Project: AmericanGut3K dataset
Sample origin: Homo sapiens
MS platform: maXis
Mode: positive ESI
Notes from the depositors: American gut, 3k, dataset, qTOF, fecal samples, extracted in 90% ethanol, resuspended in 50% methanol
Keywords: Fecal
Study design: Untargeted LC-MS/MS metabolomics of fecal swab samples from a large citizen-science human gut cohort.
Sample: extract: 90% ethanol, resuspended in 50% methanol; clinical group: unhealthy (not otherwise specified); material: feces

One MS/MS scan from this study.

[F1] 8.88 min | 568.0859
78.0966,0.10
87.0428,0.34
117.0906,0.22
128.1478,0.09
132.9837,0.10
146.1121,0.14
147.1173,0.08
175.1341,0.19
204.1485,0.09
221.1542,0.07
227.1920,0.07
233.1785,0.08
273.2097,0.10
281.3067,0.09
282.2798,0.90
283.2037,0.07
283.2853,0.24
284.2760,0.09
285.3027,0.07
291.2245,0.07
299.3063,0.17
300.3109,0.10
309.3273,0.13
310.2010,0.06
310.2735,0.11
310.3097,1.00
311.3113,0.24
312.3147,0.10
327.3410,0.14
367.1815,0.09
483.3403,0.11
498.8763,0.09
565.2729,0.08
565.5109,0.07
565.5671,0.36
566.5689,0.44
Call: Fragments with one fitting formula: 147.1173 C11H15+, 87.0428 C4H7O2+.
